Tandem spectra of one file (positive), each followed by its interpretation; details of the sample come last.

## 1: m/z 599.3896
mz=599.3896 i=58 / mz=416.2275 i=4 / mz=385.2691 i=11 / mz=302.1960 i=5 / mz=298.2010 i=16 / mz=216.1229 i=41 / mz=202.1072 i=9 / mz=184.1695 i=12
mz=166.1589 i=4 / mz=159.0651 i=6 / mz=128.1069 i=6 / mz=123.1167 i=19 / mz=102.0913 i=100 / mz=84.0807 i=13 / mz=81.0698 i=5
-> Tentative formulas, best first: C31H55N2O9+ (95% of fragment height). Under C31H55N2O9+: peaks explained: 385.2691 C20H37N2O5+, 302.1960 C15H28NO5+, 298.2010 C16H28NO4+, 216.1229 C10H18NO4+, 202.1072 C9H16NO4+, 184.1695 C11H22NO+, 159.0651 C7H11O4+, 128.1069 C7H14NO+, 123.1167 C9H15+, 102.0913 C5H12NO+, 84.0807 C5H10N+, 81.0698 C6H9+. tR 2.9 min.

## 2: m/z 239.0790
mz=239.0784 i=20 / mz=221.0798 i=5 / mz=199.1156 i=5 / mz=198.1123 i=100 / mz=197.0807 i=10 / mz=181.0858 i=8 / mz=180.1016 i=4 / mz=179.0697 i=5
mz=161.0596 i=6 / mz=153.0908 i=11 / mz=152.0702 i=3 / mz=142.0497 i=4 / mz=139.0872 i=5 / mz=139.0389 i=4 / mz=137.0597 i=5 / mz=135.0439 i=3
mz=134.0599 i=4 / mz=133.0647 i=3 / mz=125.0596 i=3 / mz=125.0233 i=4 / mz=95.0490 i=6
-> Best ion formula, uncertain: C12H12N2NaO2+. Another ion of the same compound would help confirm this. Some main peaks are unassigned, so the spectrum may be mixed. tR 3.0 min.

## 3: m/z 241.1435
mz=223.1319 i=39 assignment=C13H19O3+ / mz=206.0811 i=62 / mz=205.1220 i=60 assignment=C13H17O2+ / mz=199.1156 i=55 / mz=195.0999 i=28 / mz=181.0858 i=94 assignment=C10H13O3+ / mz=177.1272 i=100 assignment=C12H17O+ / mz=177.0912 i=32 assignment=C11H13O2+
mz=163.0752 i=64 assignment=C10H11O2+ / mz=159.1167 i=44 assignment=C12H15+ / mz=153.0909 i=87 assignment=C9H13O2+ / mz=149.1324 i=37 assignment=C11H17+ / mz=137.0960 i=34 assignment=C9H13O+ / mz=135.1168 i=27 assignment=C10H15+ / mz=135.0803 i=52 assignment=C9H11O+ / mz=121.0648 i=38 assignment=C8H9O+
mz=119.0855 i=57 assignment=C9H11+ / mz=117.0698 i=67 assignment=C9H9+ / mz=115.0753 i=36 assignment=C6H11O2+ / mz=114.0913 i=43 / mz=107.0854 i=36 assignment=C8H11+ / mz=69.0699 i=32 assignment=C5H9+
-> C13H21O4+; most likely C13H20O4 as [M+H]+. No structure assigned. Confidence 0.89. tR 2.8 min.

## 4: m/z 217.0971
mz=217.0997 i=6 assignment=precursor / mz=199.0859 i=7 assignment=C12H11N2O+ / mz=189.0546 i=3 / mz=181.0858 i=3 / mz=175.0865 i=55 assignment=C10H11N2O+ / mz=171.0915 i=5 assignment=C11H11N2+ / mz=158.0599 i=20 assignment=C10H8NO+ / mz=157.0759 i=21 assignment=C10H9N2+
mz=130.0650 i=12 assignment=C9H8N+ indolylmethyl (quinolinium) / mz=118.0650 i=29 assignment=C8H8N+ / mz=100.0392 i=100 assignment=C4H6NO2+ / mz=72.0444 i=27 assignment=C3H6NO+
-> [M+H]+ of C12H12N2O2, probably N-Acetyl-beta-oxotryptamine, CC(=O)NCC(=O)c1c[nH]c2ccccc12. Likely class: Indoles and derivatives. Confidence 0.70. tR 3.0 min.
Possible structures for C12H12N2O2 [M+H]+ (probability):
- N-Acetyl-beta-oxotryptamine, CC(=O)NCC(=O)c1c[nH]c2ccccc12 (0.70)
- N-[(1S)-1-(1H-indol-3-yl)-2-oxoethyl]acetamide, CC(=O)NC(C=O)c1c[nH]c2ccccc12 (0.04)
- other (0.26)

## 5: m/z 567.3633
mz=567.3632 i=64 assignment=precursor / mz=486.2896 i=4 / mz=485.2856 i=37 assignment=C24H41N2O8+ / mz=367.2582 i=4 / mz=327.2274 i=3 / mz=324.2166 i=11 assignment=C18H30NO4+ / mz=284.1858 i=5 assignment=C15H26NO4+ / mz=228.1229 i=7 assignment=C11H18NO4+
mz=203.1111 i=4 / mz=202.1073 i=100 assignment=C9H16NO4+ / mz=166.1588 i=6 assignment=C11H20N+ / mz=145.0494 i=7 assignment=C6H9O4+ / mz=123.1168 i=18 assignment=C9H15+ / mz=84.0808 i=16 assignment=C5H10N+ / mz=81.0699 i=5 assignment=C6H9+
-> C30H51N2O8+; most likely C30H50N2O8 as [M+H]+. No structure assigned. Confidence 0.89. tR 3.0 min.

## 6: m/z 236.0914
mz=236.0915 i=100 assignment=precursor / mz=219.0649 i=3 assignment=C12H11O4+ / mz=218.0807 i=17 assignment=C12H12NO3+ / mz=217.0854 i=9 / mz=208.0966 i=5 assignment=C11H14NO3+ / mz=195.0653 i=5 assignment=C10H11O4+ / mz=192.1017 i=7 assignment=C11H14NO2+ / mz=192.0641 i=2
mz=191.0938 i=7 assignment=C11H13NO2+• / mz=191.0701 i=4 assignment=C11H11O3+ / mz=190.0858 i=6 assignment=C11H12NO2+ / mz=189.0905 i=3 / mz=175.0750 i=3 assignment=C11H11O2+ / mz=172.0754 i=3 assignment=C11H10NO+ / mz=162.0910 i=7 assignment=C10H12NO+ / mz=161.0958 i=2 assignment=C11H13O+
mz=158.0600 i=2 assignment=C10H8NO+ / mz=146.0963 i=2 assignment=C10H12N+ / mz=144.0807 i=2 assignment=C10H10N+ / mz=136.0391 i=2 assignment=C7H6NO2+ / mz=134.0964 i=3 assignment=C9H12N+ / mz=94.0651 i=2 assignment=C6H8N+
-> C12H14NO4+; most likely C12H13NO4 as [M+H]+. No structure assigned. Confidence 0.80. tR 2.8 min.

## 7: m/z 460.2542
mz=460.2536 i=44 assignment=precursor / mz=246.1334 i=32 assignment=C11H20NO5+ / mz=242.1384 i=4 assignment=C12H20NO4+ / mz=217.1262 i=7 / mz=216.1229 i=100 assignment=C10H18NO4+ / mz=189.0757 i=6 assignment=C8H13O5+ / mz=176.0918 i=4 assignment=C7H14NO4+ / mz=159.0650 i=24 assignment=C7H11O4+
mz=145.0495 i=7 assignment=C6H9O4+ / mz=123.1167 i=31 assignment=C9H15+ / mz=115.0389 i=7 assignment=C5H7O3+ / mz=102.0913 i=9 assignment=C5H12NO+ / mz=101.0233 i=4 assignment=C4H5O3+ / mz=99.0440 i=6 assignment=C5H7O2+ / mz=84.0807 i=10 assignment=C5H10N+ / mz=81.0698 i=10 assignment=C6H9+
-> Best ion formula, uncertain: C22H38NO9+. Confidence 0.87. tR 3.0 min.

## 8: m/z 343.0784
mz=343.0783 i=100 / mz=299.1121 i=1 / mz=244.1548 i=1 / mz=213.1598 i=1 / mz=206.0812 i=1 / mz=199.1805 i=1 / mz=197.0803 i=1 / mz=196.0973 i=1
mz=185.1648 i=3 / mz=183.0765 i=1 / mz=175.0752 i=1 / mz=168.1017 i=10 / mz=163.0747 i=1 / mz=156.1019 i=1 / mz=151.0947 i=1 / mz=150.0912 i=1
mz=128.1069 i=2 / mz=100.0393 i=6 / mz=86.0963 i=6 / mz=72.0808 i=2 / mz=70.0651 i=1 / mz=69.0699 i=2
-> Fragments with one fitting formula: 156.1019 C8H14NO2+, 150.0912 C9H12NO+, 128.1069 C7H14NO+, 100.0393 C4H6NO2+, 86.0963 C5H12N+, 72.0808 C4H10N+, 70.0651 C4H8N+, 69.0699 C5H9+. tR 3.1 min.

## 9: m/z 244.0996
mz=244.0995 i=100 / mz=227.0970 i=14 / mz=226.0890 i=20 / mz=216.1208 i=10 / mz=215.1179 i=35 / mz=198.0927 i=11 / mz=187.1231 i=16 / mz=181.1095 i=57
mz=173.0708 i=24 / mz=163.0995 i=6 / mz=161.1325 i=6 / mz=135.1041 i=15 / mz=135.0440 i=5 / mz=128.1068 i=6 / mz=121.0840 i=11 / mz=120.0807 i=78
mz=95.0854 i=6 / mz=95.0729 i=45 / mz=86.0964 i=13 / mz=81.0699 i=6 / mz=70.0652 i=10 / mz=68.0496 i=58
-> Neutral losses: H2O to 226.0890. Tentative formulas, best first: C11H18NO3S+ (69% of fragment height). If right, neutral C11H17NO3S, [M+H]+. Under C11H18NO3S+: peaks explained: 226.0890 C11H16NO2S+, 135.0440 C8H7O2+, 128.1068 C7H14NO+, 120.0807 C8H10N+, 95.0854 C7H11+, 86.0964 C5H12N+, 81.0699 C6H9+, 70.0652 C4H8N+, 68.0496 C4H6N+. tR 2.8 min.

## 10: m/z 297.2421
mz=279.2316 i=65 assignment=C18H31O2+ / mz=256.2635 i=27 / mz=252.0689 i=76 / mz=216.1229 i=100 / mz=213.0243 i=22 / mz=206.0634 i=35 / mz=197.0808 i=78 / mz=183.1376 i=22 assignment=C11H19O2+
mz=147.1169 i=19 assignment=C11H15+ / mz=121.1012 i=19 / mz=118.0321 i=20 / mz=109.1011 i=34 assignment=C8H13+ / mz=107.0857 i=20 assignment=C8H11+ / mz=99.0805 i=44 assignment=C6H11O+ / mz=97.1013 i=20 assignment=C7H13+ / mz=95.0855 i=49 assignment=C7H11+
mz=86.0600 i=78 / mz=81.0699 i=62 assignment=C6H9+ / mz=71.0856 i=37 assignment=C5H11+ / mz=69.0700 i=20 assignment=C5H9+ / mz=67.0544 i=37 assignment=C5H7+ / mz=57.0701 i=20 assignment=C4H9+
-> The ion is C18H33O3+. Confidence 1.00. tR 2.6 min.

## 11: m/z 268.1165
mz=268.1183 i=100 assignment=precursor / mz=222.1101 i=8 / mz=207.1135 i=21 / mz=202.1073 i=20 assignment=C9H16NO4+ / mz=200.1464 i=12 / mz=193.1383 i=10 / mz=177.0545 i=49 assignment=C10H9O3+ / mz=165.1020 i=19
mz=149.0597 i=18 assignment=C9H9O2+ / mz=145.0494 i=9 assignment=C6H9O4+ / mz=143.0941 i=12 / mz=139.0390 i=27 assignment=C7H7O3+ / mz=136.0618 i=25 / mz=123.1168 i=31 assignment=C9H15+ / mz=121.0646 i=8 assignment=C8H9O+ / mz=116.1070 i=18 assignment=C6H14NO+
mz=102.0913 i=14 assignment=C5H12NO+ / mz=98.0600 i=16 assignment=C5H8NO+ / mz=95.0854 i=8 assignment=C7H11+ / mz=85.0647 i=7 assignment=C5H9O+ / mz=84.0808 i=7 assignment=C5H10N+ / mz=81.0699 i=22 assignment=C6H9+
-> Best ion formula, uncertain: C13H18NO5+. Confidence 0.63. tR 3.0 min.

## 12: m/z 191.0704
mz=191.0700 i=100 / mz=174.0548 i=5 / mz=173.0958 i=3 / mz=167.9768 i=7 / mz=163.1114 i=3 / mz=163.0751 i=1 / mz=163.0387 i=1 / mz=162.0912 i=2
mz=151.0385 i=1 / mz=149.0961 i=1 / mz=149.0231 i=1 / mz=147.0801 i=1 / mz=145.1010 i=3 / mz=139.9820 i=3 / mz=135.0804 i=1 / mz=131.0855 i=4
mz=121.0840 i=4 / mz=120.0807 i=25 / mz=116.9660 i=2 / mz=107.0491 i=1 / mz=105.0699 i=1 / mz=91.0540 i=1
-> Fragments with one fitting formula: 131.0855 C10H11+. tR 2.8 min.

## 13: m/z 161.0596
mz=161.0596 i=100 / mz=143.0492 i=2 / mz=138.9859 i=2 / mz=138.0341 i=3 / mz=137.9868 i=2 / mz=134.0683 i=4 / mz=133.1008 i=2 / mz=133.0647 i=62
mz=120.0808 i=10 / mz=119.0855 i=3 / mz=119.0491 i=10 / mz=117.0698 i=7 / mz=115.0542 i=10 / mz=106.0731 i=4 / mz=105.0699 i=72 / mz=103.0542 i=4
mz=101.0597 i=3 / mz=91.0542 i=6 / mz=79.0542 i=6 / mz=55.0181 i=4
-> Neutral losses: CO to 133.0647, C2H2O to 119.0491, CH2O2 to 115.0542. Tentative formulas, best first: C10H9O2+ (72% of fragment height). Under C10H9O2+: peaks explained: 133.0647 C9H9O+, 119.0491 C8H7O+, 117.0698 C9H9+, 115.0542 C9H7+, 105.0699 C8H9+, 103.0542 C8H7+, 91.0542 C7H7+, 79.0542 C6H7+, 55.0181 C3H3O+. tR 3.0 min.

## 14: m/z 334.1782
mz=334.1771 i=22 assignment=precursor / mz=316.1153 i=10 / mz=311.0688 i=3 / mz=293.0581 i=14 / mz=288.0531 i=9 / mz=270.0426 i=9 / mz=226.0835 i=3 / mz=146.0730 i=3
mz=123.1168 i=17 assignment=C9H15+ / mz=121.0654 i=7 assignment=C8H9O+ / mz=120.0574 i=100 assignment=C5H11ClN+ / mz=115.0389 i=3 / mz=95.0492 i=3 / mz=81.0699 i=5 assignment=C6H9+
-> C16H29ClNO4+; most likely C16H28ClNO4 as [M+H]+. No structure assigned. Confidence 0.73. tR 3.0 min.
Possible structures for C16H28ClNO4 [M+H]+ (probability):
- CC1(C)CC(OC(=O)CCCC(=O)O)CC(C)(C)N1CCCl (in silico) (0.14)
- other (0.86)

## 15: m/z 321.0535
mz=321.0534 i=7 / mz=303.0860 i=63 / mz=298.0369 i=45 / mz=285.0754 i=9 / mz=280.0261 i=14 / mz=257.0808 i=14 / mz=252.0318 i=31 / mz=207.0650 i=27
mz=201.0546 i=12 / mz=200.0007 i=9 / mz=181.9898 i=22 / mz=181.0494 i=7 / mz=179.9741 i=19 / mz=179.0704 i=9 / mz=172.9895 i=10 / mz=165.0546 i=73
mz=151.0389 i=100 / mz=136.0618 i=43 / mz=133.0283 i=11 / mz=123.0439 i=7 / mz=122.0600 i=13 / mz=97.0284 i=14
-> Reads as calcium adduct ion (CaC10H18N2O5Cl+). Confidence 0.52. tR 2.7 min.

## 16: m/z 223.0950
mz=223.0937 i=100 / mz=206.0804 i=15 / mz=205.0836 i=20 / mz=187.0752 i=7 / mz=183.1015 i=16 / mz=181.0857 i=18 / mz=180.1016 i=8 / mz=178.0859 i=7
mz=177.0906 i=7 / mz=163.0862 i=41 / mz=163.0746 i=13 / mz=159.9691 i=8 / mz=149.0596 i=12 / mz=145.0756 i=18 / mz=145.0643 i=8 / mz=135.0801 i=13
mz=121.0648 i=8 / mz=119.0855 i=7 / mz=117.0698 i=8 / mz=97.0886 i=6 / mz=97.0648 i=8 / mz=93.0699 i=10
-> Neutral losses: H2O to 205.0836, C2H2O to 181.0857, CH2O2 to 177.0906, C2H4O2 to 163.0746. Fragments with one fitting formula: 145.0756 C9H9N2+, 145.0643 C10H9O+, 135.0801 C9H11O+, 121.0648 C8H9O+, 119.0855 C9H11+, 117.0698 C9H9+, 97.0648 C6H9O+, 93.0699 C7H9+. tR 2.8 min.

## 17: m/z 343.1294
mz=343.1289 i=100 assignment=precursor / mz=326.1213 i=1 / mz=325.1188 i=8 assignment=C18H17N2O4+ / mz=307.1058 i=1 / mz=297.1229 i=2 assignment=C17H17N2O3+ / mz=280.1162 i=1 / mz=279.1122 i=7 assignment=C17H15N2O2+ / mz=269.0565 i=3 assignment=C14H9N2O4+
mz=243.1127 i=9 assignment=C14H15N2O2+ / mz=242.1048 i=3 assignment=C14H14N2O2+• / mz=241.0620 i=1 / mz=227.1752 i=1 / mz=225.1019 i=6 assignment=C14H13N2O+ / mz=215.0813 i=3 assignment=C12H11N2O2+ / mz=213.0668 i=8 / mz=200.1836 i=1
mz=199.1803 i=5 / mz=197.0824 i=1 / mz=137.0595 i=1 assignment=C8H9O2+ / mz=116.0705 i=7 assignment=C5H10NO2+ / mz=86.0964 i=12 assignment=C5H12N+ / mz=70.0652 i=2 assignment=C4H8N+
-> Best ion formula, uncertain: C18H19N2O5+. A better scan would help confirm this. Confidence 0.73. tR 2.6 min.

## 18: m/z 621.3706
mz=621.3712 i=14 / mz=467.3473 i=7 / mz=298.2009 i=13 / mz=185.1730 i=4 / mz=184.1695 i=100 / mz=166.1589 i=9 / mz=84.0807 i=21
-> Fragments with one fitting formula: 166.1589 C11H20N+, 84.0807 C5H10N+. Tentative formulas, best first: C28H53N4O11+ (93% of fragment height). tR 2.8 min.

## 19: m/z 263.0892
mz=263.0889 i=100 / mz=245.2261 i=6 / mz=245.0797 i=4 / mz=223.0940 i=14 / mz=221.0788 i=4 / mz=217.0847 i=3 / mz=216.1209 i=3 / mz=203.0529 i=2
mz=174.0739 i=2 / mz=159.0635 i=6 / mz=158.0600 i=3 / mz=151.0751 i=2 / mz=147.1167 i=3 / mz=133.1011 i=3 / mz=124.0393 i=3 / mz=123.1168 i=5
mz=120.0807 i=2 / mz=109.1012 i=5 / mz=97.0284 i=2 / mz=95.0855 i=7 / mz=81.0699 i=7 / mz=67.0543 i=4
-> Neutral losses: H2O to 245.0797, C2H2O to 221.0788, CH2O2 to 217.0847. Fragments with one fitting formula: 133.1011 C10H13+, 124.0393 C6H6NO2+, 123.1168 C9H15+, 120.0807 C8H10N+, 109.1012 C8H13+, 97.0284 C5H5O2+, 95.0855 C7H11+, 81.0699 C6H9+, 67.0543 C5H7+. tR 2.7 min.

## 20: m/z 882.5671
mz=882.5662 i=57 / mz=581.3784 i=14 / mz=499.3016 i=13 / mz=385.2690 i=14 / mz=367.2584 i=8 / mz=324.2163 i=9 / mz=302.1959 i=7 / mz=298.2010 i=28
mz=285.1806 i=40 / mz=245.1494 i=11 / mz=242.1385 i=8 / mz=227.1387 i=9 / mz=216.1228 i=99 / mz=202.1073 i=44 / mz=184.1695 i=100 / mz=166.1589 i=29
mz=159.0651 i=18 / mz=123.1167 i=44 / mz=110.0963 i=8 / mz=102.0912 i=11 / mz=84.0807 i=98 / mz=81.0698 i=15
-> Fragments with one fitting formula: 166.1589 C11H20N+, 159.0651 C7H11O4+, 123.1167 C9H15+, 110.0963 C7H12N+, 102.0912 C5H12NO+, 84.0807 C5H10N+, 81.0698 C6H9+. tR 3.0 min.

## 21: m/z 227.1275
mz=227.1251 i=12 assignment=precursor / mz=209.1176 i=30 assignment=C12H17O3+ / mz=209.0269 i=15 / mz=208.0965 i=16 / mz=191.1065 i=40 assignment=C12H15O2+ / mz=181.0317 i=17 / mz=180.1017 i=32 / mz=167.1066 i=37 assignment=C10H15O2+
mz=167.0700 i=25 assignment=C9H11O3+ / mz=165.0369 i=11 / mz=163.1115 i=19 assignment=C11H15O+ / mz=149.0960 i=35 assignment=C10H13O+ / mz=149.0055 i=16 / mz=145.1011 i=12 assignment=C11H13+ / mz=135.0440 i=57 / mz=131.0855 i=11 assignment=C10H11+
mz=114.0913 i=12 / mz=108.0442 i=11 / mz=107.0854 i=10 assignment=C8H11+ / mz=107.0491 i=100 assignment=C7H7O+ / mz=85.0647 i=11 assignment=C5H9O+ / mz=79.0542 i=31 assignment=C6H7+
-> C12H19O4+; most likely C12H18O4 as [M+H]+. No structure assigned. Confidence 0.85. tR 2.8 min.

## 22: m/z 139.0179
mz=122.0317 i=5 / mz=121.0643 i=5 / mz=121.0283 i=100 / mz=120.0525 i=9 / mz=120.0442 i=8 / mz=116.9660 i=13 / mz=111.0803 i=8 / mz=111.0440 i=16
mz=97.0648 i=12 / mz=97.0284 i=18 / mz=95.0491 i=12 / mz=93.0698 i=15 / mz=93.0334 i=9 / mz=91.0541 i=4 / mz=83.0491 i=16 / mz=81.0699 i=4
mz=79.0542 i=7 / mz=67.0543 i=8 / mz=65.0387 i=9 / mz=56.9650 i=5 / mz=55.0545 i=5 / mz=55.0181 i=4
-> Fragments with one fitting formula: 65.0387 C5H5+, 55.0545 C4H7+. tR 2.9 min.

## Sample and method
Organism or sample type: Alternaria
Instrument: Q Exactive
Material: fungal culture extract
Time: 3 weeks
Extract: ethyl acetate
Method: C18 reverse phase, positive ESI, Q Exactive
Title: Chemical and Genetic Fungal Diversity
MassIVE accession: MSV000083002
